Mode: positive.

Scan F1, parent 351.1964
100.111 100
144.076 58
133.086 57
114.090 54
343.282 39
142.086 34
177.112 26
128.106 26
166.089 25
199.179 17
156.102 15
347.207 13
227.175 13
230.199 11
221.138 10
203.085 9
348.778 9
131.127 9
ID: Small ions: 131.127 C5H15N4+, 100.111 C6H14N+. No formula scored well. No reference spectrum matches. Retention time: 320 s.

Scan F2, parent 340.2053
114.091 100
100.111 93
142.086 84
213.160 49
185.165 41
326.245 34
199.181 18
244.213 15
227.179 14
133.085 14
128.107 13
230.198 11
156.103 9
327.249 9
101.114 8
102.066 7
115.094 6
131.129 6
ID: Small ions: 131.129 C5H15N4+, 100.111 C6H14N+. No formula scored well. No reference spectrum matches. Retention time: 320 s.

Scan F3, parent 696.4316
133.085 100
103.037 41 C4H7O3+
177.111 40
136.062 27
131.071 18 C6H11O3+
348.068 18
679.408 17 C30H63O16+ loss of NH3
680.417 16
175.097 14 C8H15O4+
696.441 12 precursor
247.131 12 C15H19O3+
284.140 11 C21H18N+
221.141 10
623.665 9
680.489 9
134.088 9
97.028 8 C5H5O2+
265.164 8 C12H25O6+ (piece *CCOCCOCCOCCOCCOCCO)
ID: [M+NH4]+ of C30H62O16, probably HO-PEG15-OH, OCCOCCOCCOCCOCCOCCOCCOCCOCCOCCOCCOCCOCCOCCOCCO. Class: Organooxygen compounds. Retention time: 321 s.
Ranked candidates for C30H62O16 [M+NH4]+: HO-PEG15-OH, OCCOCCOCCOCCOCCOCCOCCOCCOCCOCCOCCOCCOCCOCCOCCO, p=0.85; none of these, p=0.15

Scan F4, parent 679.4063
133.086 100
177.111 84
136.060 34
97.027 30 C5H5O2+
292.155 28
348.072 21
126.054 21
326.242 20
539.907 19
175.097 19 C8H15O4+
131.072 15
178.117 15
144.065 15
117.091 14 C6H13O2+
293.159 14 C13H25O7+
582.654 13
585.410 13
130.086 13
ID: Tentatively HO-PEG15-OH, OCCOCCOCCOCCOCCOCCOCCOCCOCCOCCOCCOCCOCCOCCOCCO (C30H62O16, [M+H]+). Retention time: 321 s.
Ranked candidates for C30H62O16 [M+H]+: HO-PEG15-OH, OCCOCCOCCOCCOCCOCCOCCOCCOCCOCCOCCOCCOCCOCCOCCO, p=0.51; none of these, p=0.49

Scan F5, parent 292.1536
120.083 100
137.096 42 C9H13O+ loss of C7H9NO3
95.085 36 C7H11+ loss of C9H11NO4
128.118 30
141.089 29 C8H13O2+ loss of C8H9NO2
159.045 29
103.053 23 C8H7+ loss of C8H15NO4
115.054 22 C9H7+ loss of C7H15NO4
117.069 21 C9H9+ loss of C7H13NO4
203.109 21
119.084 18 C9H11+ loss of C7H11NO4
222.124 16
274.148 16
97.100 14 C7H13+ loss of C9H9NO4
275.131 14
131.048 14 C9H7O+ loss of C7H15NO3
102.055 14 C4H8NO2+ loss of C12H14O2
232.134 13 C14H18NO2+ loss of C2H4O2
ID: Tentative composition C16H22NO4+. Retention time: 326 s.

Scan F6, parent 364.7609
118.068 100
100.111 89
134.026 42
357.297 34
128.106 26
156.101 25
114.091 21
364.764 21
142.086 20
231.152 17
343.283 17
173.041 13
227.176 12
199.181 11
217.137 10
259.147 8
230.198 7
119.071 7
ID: Small ions: 100.111 C6H14N+. No formula scored well. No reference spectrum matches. Retention time: 331 s.

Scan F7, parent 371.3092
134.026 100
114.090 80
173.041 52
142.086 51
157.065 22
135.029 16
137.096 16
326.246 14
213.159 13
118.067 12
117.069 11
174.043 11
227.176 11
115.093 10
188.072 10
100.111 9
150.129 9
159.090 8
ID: Small ions: 150.129 C10H16N+, 100.111 C6H14N+. No formula scored well. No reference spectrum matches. Retention time: 332 s.

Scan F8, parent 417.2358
133.085 100
144.076 78
166.090 59
177.112 42
188.103 31
392.254 26
210.116 18
392.754 18
221.138 15
149.023 14 C8H5O3+
155.099 12
124.079 11
417.238 7 precursor
122.063 7
102.067 7
199.126 7
232.129 6
393.257 6
ID: Ion C23H33N2O5+, likely [M+H]+ of C23H32N2O5; structure open. Retention time: 335 s.

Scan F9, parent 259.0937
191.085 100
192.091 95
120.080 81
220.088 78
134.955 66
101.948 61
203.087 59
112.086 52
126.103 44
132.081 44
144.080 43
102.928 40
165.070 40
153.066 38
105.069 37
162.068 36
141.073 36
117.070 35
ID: No formula scored well. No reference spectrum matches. Retention time: 338 s.

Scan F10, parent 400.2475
157.065 100 C11H9O+
400.251 39 precursor
158.068 15
307.209 11
129.069 10 C10H9+
276.070 7
307.713 7
128.028 5
155.084 4 C12H11+
203.042 4
212.992 4
100.110 4
132.064 4
159.090 4
188.070 4
126.102 3
129.101 3
230.196 3
ID: Tentative composition C24H34NO4+. Retention time: 338 s.

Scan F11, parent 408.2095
232.134 100 C14H18NO2+ loss of C6H12N2O4
134.026 88
215.107 78 C14H15O2+ loss of C6H15N3O4
250.144 76 C14H20NO3+ loss of C6H10N2O3
159.044 44 C10H7O2+
233.117 40 C14H17O3+ loss of C6H13N3O3
373.175 40 C20H25N2O5+ loss of H2O + NH3
408.212 38 precursor
117.069 37 C9H9+
137.045 35 C4H9O5+
122.026 33
118.067 28
216.110 23
124.039 23 C6H6NO2+
159.076 20 C6H11N2O3+
391.185 20 C20H27N2O6+ loss of NH3
133.065 20 C9H9O+
374.162 18
ID: Ion C20H30N3O6+, likely [M+H]+ of C20H29N3O6; structure open. Retention time: 347 s.
Ranked candidates for C20H29N3O6 [M+H]+: CC(C)CC(NC(=O)CC(O)C(N)CC(N)=O)C1Cc2cccc(O)c2C(=O)O1 (in silico), p=0.11; none of these, p=0.89

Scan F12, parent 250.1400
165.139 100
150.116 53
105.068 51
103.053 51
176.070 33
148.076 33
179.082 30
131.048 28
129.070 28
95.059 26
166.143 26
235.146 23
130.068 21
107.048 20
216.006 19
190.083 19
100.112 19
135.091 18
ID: Tentative composition C14H20NO3+. A better scan would help confirm this. Much of the strong signal is not assigned to this ion. Retention time: 348 s.

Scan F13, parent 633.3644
133.085 100
177.112 36
633.364 19 precursor
239.149 9 C10H23O6+
221.138 8 C10H21O5+
195.123 8 C8H19O5+
111.043 8 C6H7O2+
287.150 8 C14H23O6+
283.175 7 C12H27O7+
131.070 6 C6H11O3+
331.177 6 C16H27O7+
134.089 6
327.201 6 C14H31O8+
243.122 6 C12H19O5+
155.069 6 C8H11O3+
375.202 5
371.228 5 C16H35O9+
199.097 5 C10H15O4+
ID: Tentative composition C28H57O15+. A better scan would help confirm this. Retention time: 351 s.
Ranked candidates for C28H56O15 [M+H]+: COC(=O)CCOCCOCCOCCOCCOCCOCCOCCOCCOCCOCCOCCOCCO, p=0.27; CC(=O)OCCOCCOCCOCCOCCOCCOCCOCCOCCOCCOCCOCCOCCO, p=0.07; none of these, p=0.66

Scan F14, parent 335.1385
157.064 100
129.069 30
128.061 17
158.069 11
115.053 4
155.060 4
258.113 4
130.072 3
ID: Ranked ion formulas (unconfirmed): C20H19N2O3+ (93% of fragment height); C17H23N2O3S+ (100% of fragment height). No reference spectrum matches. Retention time: 351 s.

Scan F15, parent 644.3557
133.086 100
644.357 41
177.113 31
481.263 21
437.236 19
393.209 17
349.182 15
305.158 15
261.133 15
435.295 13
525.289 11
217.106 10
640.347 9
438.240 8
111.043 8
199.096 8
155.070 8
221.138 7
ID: Ranked ion formulas (unconfirmed): C39H50NO7+ (89% of fragment height). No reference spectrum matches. Retention time: 352 s.

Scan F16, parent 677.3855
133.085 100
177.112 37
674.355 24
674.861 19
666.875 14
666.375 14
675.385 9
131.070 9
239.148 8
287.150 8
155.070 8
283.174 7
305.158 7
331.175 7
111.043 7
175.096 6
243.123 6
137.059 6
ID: Ranked ion formulas (unconfirmed): C37H57O11+ (75% of fragment height). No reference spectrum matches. Retention time: 353 s.

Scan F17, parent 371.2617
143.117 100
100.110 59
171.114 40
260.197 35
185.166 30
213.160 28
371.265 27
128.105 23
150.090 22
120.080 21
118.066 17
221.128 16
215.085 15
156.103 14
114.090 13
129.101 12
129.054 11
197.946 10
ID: Small ions: 100.110 C6H14N+. Ranked ion formulas (unconfirmed): C18H35N4O4+ (78% of fragment height). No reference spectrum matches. Retention time: 353 s.

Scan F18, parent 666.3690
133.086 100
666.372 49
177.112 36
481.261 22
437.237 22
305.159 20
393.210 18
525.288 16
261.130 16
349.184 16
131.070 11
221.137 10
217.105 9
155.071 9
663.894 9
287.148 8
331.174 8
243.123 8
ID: Ranked ion formulas (unconfirmed): C31H56NO14+ (93% of fragment height). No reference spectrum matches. Retention time: 354 s.

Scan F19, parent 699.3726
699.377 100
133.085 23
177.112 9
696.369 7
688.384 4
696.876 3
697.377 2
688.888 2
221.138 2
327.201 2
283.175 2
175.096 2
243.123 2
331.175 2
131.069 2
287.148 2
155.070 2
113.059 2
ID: Ranked ion formulas (unconfirmed): C39H55O11+ (69% of fragment height); C32H59O16+ (69% of fragment height). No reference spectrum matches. Retention time: 354 s.

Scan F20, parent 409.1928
232.133 100 C14H18NO2+ loss of C6H11NO5
250.144 79 C14H20NO3+ loss of C6H9NO4
215.106 66 C14H15O2+ loss of C6H14N2O5
159.044 38 C10H7O2+
409.197 26 precursor
100.038 26 C4H6NO2+
176.070 19 C10H10NO2+
149.059 19 C9H9O2+
233.117 18 C14H17O3+ loss of C6H12N2O4
407.181 18
133.064 16 C9H9O+
391.187 15 C20H27N2O6+ loss of H2O
142.049 15 C6H8NO3+
233.135 15
374.160 14 C20H24NO6+ loss of H2O + NH3
160.060 13 C6H10NO4+
251.147 12
390.154 11
ID: Ion C20H29N2O7+, likely [M+H]+ of C20H28N2O7; structure open. Retention time: 356 s.
Ranked candidates: Bacillcoumacin B, CC(=O)NCC(O)C(O)C(=O)NC(CC(C)C)C1Cc2cccc(O)c2C(=O)O1 as [M+H]+, p=0.06; Bacillcoumacin D, CC(C)CC(NC(=O)C(O)C1CCC(=O)O1)C1Cc2cccc(O)c2C(=O)O1 as [M+NH4]+, p=0.04; none of these, p=0.90

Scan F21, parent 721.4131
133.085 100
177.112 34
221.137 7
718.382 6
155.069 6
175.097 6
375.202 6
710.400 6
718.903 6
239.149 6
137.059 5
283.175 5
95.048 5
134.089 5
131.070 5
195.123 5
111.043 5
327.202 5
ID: Ranked ion formulas (unconfirmed): C39H61O12+ (84% of fragment height); C32H66O15P+ (84% of fragment height). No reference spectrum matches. Retention time: 360 s.

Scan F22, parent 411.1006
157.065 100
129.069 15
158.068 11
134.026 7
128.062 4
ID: Ranked ion formulas (unconfirmed): C18H23N2O5S2+ (100% of fragment height). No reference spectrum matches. Retention time: 361 s.

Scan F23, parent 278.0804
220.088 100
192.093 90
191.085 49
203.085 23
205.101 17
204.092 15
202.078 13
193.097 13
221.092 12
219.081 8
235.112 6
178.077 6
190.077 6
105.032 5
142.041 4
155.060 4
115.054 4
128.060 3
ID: Probably not a sample metabolite as such: calcium adduct ion, CaC13H18O4+. Retention time: 364 s.

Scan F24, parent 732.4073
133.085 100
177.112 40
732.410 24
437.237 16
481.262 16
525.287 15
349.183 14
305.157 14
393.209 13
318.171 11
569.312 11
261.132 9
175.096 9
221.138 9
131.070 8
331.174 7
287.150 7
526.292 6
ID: Ranked ion formulas (unconfirmed): C43H58NO9+ (100% of fragment height); C36H62NO14+ (100% of fragment height). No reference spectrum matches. Retention time: 364 s.

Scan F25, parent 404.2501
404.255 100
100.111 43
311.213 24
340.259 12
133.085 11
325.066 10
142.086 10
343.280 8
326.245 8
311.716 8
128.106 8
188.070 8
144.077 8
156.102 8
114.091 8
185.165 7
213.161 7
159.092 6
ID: Small ions: 100.111 C6H14N+. Ranked ion formulas (unconfirmed): C22H34N3O4+ (82% of fragment height). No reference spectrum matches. Retention time: 367 s.

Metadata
Sample origin: Photorhabdus or Xenorhabdus
MS platform: impact
Preparation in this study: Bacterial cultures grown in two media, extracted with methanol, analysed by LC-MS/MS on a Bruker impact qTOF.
Run details: method: Bruker impact qTOF LC-MS/MS; extract: methanol; material: bacterial culture extract
Title: PhotoXeno Thai screen
Tags: Thailand, Bacteria, Xenorhabdus, Photorhabdus
